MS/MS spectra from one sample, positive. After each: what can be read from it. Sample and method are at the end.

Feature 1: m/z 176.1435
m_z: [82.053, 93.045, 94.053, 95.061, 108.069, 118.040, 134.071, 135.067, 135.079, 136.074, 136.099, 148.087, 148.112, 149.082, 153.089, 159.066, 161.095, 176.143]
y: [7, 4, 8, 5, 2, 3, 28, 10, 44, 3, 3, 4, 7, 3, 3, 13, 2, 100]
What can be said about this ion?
Tentative composition C12H18N+. This spectrum alone may not be enough to confirm it. Retention time: 0.5 min.

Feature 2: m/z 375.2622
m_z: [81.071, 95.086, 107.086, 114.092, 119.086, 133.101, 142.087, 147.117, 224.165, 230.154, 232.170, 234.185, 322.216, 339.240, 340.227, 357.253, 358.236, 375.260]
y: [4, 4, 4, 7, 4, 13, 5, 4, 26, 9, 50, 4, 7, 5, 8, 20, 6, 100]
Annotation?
Losses from the precursor: NH3 to 358.236, H2O to 357.253, H2O + NH3 to 340.227. By mass alone: 133.101 C10H13+, 107.086 C8H11+, 81.071 C6H9+. Retention time: 0.9 min.

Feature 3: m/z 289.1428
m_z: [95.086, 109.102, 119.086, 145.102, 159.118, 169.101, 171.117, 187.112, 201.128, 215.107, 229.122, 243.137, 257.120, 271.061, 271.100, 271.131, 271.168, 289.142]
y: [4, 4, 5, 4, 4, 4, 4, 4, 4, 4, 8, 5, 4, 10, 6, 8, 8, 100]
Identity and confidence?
Losses from the precursor: C2H4O2 to 229.122. By mass alone: 171.117 C13H15+, 119.086 C9H11+, 95.086 C7H11+. Retention time: 0.8 min.

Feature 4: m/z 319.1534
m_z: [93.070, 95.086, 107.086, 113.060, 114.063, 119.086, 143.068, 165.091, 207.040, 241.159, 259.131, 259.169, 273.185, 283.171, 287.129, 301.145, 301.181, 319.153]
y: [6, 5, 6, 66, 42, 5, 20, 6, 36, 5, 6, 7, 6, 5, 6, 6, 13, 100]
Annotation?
By mass alone: 113.060 C6H9O2+, 107.086 C8H11+, 93.070 C7H9+. Retention time: 0.8 min.

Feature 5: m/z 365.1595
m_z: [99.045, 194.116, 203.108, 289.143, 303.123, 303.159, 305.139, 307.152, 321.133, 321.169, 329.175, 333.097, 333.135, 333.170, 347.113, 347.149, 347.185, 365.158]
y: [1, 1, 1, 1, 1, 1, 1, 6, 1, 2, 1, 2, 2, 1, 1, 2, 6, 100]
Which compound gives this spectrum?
Losses from the precursor: CH4O to 333.135, C2H4O2 to 305.139. By mass alone: 99.045 C5H7O2+. Retention time: 0.7 min.

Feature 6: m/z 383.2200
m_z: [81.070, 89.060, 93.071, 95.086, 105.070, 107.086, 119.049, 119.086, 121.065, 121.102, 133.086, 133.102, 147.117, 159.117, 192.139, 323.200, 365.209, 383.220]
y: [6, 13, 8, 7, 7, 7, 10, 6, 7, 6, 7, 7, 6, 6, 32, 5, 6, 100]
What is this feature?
Tentative composition C22H32NaO4+. Retention time: 0.9 min.

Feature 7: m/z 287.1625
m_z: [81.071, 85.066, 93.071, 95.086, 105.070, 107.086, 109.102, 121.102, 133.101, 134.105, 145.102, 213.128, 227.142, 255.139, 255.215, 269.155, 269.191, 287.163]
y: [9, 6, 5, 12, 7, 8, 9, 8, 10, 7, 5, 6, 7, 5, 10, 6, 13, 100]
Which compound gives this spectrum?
Losses from the precursor: C2H4O2 to 227.142. By mass alone: 133.101 C10H13+, 95.086 C7H11+, 81.071 C6H9+. Retention time: 0.8 min.

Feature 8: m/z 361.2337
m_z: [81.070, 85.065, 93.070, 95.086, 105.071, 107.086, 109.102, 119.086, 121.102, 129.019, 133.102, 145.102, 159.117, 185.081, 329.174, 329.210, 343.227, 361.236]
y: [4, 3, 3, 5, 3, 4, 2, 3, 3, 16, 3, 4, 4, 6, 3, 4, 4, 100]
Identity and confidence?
Likely formula C20H34O4 ([M+Na]+, ion C20H34NaO4+). A better scan would help confirm this. Retention time: 0.8 min.

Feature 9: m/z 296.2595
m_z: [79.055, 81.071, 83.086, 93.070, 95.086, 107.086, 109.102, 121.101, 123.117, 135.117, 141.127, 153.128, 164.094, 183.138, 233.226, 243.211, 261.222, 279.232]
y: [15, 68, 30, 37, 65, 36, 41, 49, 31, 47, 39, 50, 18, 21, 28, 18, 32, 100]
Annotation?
A weak lead: FA 18:2;O amide, C18H33NO2, [M+H]+. Retention time: 0.9 min.

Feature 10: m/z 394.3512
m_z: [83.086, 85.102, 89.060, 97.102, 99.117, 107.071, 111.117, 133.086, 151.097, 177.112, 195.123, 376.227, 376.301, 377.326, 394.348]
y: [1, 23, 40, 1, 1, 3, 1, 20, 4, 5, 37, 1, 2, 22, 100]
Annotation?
Losses from the precursor: NH3 to 377.326. By mass alone: 107.071 C4H11O3+, 89.060 C4H9O2+, 85.102 C6H13+. Retention time: 1.0 min.

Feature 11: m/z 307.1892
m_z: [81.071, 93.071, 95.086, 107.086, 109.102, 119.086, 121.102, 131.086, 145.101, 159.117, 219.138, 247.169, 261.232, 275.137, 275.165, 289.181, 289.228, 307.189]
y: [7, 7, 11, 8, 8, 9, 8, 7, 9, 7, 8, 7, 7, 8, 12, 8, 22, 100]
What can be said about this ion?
Losses from the precursor: H2O to 289.181, CH4O to 275.165, C2H4O2 to 247.169. By mass alone: 145.101 C11H13+, 119.086 C9H11+, 95.086 C7H11+. Retention time: 0.8 min.

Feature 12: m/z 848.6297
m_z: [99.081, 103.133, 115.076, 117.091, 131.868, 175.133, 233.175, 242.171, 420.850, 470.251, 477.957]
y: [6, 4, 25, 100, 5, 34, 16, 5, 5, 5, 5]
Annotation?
[M+NH4]+ of C42H86O15; a weak lead is CC(O)COC(C)COC(C)COC(C)COC(C)COC(C)COC(C)COC(C)COC(C)COC(C)COC(C)COC(C)COC(C)COC(C)CO or something close to it. Class: Organooxygen compounds. Retention time: 1.0 min.
Candidates for C42H86O15 [M+NH4]+, with the chance of each: CC(O)COC(C)COC(C)COC(C)COC(C)COC(C)COC(C)COC(C)COC(C)COC(C)COC(C)COC(C)COC(C)COC(C)CO (45%); not listed (55%)

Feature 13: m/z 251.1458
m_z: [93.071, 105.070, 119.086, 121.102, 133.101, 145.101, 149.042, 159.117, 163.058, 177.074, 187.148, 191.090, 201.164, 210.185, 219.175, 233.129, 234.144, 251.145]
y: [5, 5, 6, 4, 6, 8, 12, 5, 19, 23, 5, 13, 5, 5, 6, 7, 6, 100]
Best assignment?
Candidate ion formulas, none certain: C15H23OS+, score 0.47. By mass alone: 145.101 C11H13+, 133.101 C10H13+, 119.086 C9H11+. Retention time: 0.9 min.

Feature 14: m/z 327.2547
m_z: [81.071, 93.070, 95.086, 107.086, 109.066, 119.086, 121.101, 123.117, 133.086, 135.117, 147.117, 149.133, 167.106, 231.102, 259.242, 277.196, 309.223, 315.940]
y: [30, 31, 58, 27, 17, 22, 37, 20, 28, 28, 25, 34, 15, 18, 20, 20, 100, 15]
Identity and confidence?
By mass alone: 149.133 C11H17+, 121.101 C9H13+, 95.086 C7H11+. Retention time: 1.0 min.

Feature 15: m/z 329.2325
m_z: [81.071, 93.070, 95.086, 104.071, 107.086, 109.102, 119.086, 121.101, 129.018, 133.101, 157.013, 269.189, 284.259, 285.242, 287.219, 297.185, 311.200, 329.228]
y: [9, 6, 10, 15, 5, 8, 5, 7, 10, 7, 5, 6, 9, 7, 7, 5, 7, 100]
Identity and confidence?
By mass alone: 104.071 C4H10NO2+, 95.086 C7H11+, 81.071 C6H9+. Retention time: 0.9 min.

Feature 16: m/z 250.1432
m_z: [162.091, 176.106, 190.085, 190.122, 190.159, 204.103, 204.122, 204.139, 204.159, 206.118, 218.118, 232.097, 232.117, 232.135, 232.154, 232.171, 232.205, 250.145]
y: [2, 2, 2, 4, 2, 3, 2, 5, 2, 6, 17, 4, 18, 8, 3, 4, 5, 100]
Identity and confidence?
The ion is C14H20NO3+. Retention time: 0.7 min.

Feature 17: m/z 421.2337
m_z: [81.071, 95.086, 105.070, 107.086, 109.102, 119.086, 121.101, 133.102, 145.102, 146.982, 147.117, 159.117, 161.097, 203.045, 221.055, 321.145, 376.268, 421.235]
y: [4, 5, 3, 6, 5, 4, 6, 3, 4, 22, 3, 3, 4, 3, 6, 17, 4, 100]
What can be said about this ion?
[M+Na]+ of C18H39O7P; best candidate, uncertain: Tri(butoxyethyl)phosphate, CCCCOCCOP(=O)(OCCOCCCC)OCCOCCCC. Retention time: 0.9 min.
Candidates for C18H39O7P [M+Na]+, with the chance of each: Tri(butoxyethyl)phosphate, CCCCOCCOP(=O)(OCCOCCCC)OCCOCCCC (58%); not listed (42%)

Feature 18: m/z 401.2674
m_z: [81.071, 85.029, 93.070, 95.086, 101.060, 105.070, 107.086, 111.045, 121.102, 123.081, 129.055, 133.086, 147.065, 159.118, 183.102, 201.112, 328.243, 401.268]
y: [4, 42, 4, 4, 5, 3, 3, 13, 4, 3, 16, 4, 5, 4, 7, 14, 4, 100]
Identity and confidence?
By mass alone: 111.045 C6H7O2+, 101.060 C5H9O2+, 85.029 C4H5O2+. Retention time: 1.0 min.

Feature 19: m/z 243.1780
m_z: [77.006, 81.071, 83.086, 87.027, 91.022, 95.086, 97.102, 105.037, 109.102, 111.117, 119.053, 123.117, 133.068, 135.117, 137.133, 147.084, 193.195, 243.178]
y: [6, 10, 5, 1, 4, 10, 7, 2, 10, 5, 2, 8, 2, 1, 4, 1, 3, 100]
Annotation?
Likely formula C14H26OS ([M+H]+, ion C14H27OS+). Retention time: 1.0 min.

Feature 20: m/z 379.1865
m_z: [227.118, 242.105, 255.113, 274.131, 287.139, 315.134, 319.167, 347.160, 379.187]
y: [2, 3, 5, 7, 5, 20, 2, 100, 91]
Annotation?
Likely formula C19H26N2O6 ([M+H]+, ion C19H27N2O6+). Retention time: 0.7 min.

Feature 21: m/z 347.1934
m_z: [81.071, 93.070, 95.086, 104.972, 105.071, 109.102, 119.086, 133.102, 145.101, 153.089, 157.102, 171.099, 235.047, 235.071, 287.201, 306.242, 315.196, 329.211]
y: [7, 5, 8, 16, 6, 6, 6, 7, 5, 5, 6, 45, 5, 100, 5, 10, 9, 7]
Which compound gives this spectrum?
By mass alone: 133.102 C10H13+, 95.086 C7H11+, 81.071 C6H9+. Retention time: 0.9 min.

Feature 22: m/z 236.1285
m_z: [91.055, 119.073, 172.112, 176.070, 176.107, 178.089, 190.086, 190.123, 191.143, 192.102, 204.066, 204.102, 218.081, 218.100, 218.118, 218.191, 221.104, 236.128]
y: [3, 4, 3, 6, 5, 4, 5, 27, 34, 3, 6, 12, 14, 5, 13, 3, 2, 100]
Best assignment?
Tentative composition C13H18NO3+. Retention time: 0.7 min.

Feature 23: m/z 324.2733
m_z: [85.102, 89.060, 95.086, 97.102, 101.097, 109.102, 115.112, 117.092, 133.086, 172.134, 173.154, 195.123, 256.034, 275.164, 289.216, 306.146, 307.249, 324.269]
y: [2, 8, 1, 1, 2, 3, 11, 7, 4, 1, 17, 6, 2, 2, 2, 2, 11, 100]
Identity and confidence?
Losses from the precursor: NH3 to 307.249. By mass alone: 117.092 C6H13O2+, 115.112 C7H15O+, 89.060 C4H9O2+. Retention time: 0.8 min.

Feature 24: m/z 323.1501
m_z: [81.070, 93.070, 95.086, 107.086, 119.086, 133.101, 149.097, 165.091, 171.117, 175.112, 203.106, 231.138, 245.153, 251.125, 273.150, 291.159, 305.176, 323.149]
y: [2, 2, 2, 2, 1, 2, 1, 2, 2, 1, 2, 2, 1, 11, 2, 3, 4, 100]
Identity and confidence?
By mass alone: 107.086 C8H11+, 95.086 C7H11+, 81.070 C6H9+. Retention time: 0.8 min.

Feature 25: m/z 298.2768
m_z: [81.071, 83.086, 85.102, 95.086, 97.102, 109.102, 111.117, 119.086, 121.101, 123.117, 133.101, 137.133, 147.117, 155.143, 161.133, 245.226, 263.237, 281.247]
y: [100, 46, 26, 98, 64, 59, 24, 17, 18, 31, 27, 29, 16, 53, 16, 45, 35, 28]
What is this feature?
By mass alone: 97.102 C7H13+, 95.086 C7H11+, 81.071 C6H9+. Retention time: 0.9 min.

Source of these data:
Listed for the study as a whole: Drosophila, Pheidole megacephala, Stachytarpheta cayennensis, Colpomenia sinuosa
Mass spectrometer: Q Exactive
Material: seawater dissolved organic matter
Latitude and longitude as deposited: 21.62 N, 158.02 W
Method: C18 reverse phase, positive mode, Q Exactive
Extract: methanol (100%)
Title: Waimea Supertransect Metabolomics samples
